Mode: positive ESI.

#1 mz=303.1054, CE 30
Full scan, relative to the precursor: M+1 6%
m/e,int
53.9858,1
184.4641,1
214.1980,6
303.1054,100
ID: The ion is C11H20NaO8+. Another ion of the same compound would help confirm this. Elutes at 5.4 min.

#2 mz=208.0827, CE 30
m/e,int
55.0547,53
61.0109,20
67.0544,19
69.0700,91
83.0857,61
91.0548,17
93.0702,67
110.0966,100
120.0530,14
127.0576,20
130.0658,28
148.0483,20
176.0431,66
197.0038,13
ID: Fragments: 110.0966 C7H12N+, 93.0702 C7H9+, 83.0857 C6H11+, 69.0700 C5H9+. Ion C8H18NOS2+, likely [M+H]+ of C8H17NOS2; structure open. Estimated probability 0.78. Elutes at 5.4 min.
Possible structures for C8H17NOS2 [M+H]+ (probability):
N-hydroxy-7-methylsulfanylheptanethioamide, CSCCCCCCC(S)=NO (in silico), p=7%
CSCCCCCCC(=N)SO (in silico), p=5%
none of these, p=88%

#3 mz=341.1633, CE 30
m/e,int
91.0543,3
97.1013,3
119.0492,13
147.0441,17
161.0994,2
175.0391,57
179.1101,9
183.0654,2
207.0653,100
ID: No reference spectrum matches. Tentative formulas, best first: C16H26N2O4P+, score 0.10. The spectrum may be mixed. Elutes at 5.5 min.

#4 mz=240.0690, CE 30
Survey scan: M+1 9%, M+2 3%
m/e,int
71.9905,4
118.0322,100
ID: Ion C11H14NO3S+, likely [M+H]+ of C11H13NO3S; structure open. Class: Benzene and substituted derivatives. Estimated probability 0.93. Elutes at 5.5 min.

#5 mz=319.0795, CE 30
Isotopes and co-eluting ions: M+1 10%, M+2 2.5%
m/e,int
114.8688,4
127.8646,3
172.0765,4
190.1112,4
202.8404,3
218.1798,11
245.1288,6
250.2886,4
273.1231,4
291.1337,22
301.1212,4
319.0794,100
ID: The ion is C11H20KO8+. Another ion of the same compound would help confirm this. Elutes at 5.4 min.

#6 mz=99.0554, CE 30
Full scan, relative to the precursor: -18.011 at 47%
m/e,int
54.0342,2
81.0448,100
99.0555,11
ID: Tentatively 1H-imidazol-5-ylmethanol, OCc1cnc[nH]1 (C4H6N2O, [M+H]+). Class: Azoles. Estimated probability 0.57. Elutes at 5.4 min.
Possible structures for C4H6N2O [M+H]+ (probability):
1H-imidazol-5-ylmethanol, OCc1cnc[nH]1, p=57%
1,2-dihydropyrazin-2-ol, OC1C=NC=CN1, p=12%
4H-pyrazol-3-ylmethanol, OCC1=NN=CC1, p=4%
none of these, p=27%

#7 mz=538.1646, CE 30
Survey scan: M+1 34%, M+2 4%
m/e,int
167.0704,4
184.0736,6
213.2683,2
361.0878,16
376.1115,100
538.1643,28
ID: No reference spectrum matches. Tentative formulas, best first: C27H28N3O7S+, score 0.35. Mass differences fit C6H10O5 to 376.1115. Elutes at 5.4 min.

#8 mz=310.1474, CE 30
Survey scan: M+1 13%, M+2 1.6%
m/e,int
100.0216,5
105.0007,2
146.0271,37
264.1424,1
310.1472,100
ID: Ion C16H24NO3S+, likely [M+H]+ of C16H23NO3S; structure open. Class: Carboxylic acids and derivatives. This scan alone may not settle the call. Estimated probability 0.92. Elutes at 5.4 min.
Possible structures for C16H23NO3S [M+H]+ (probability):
CCC(C)(C)c1ccc(OCC2NC(C(=O)O)CS2)cc1, p=15%
Cc1ccc(C(C)(C)C)c(OCC2NC(C(=O)O)CS2)c1, p=4%
none of these, p=81%

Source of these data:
Organism or sample type: Arabidopsis thaliana
Acquired on: Thermo Q Exactive HF hybrid Orbitrap
Sample: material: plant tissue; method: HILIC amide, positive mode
Study: Arabidopsis Nit1 knockout metabolomics
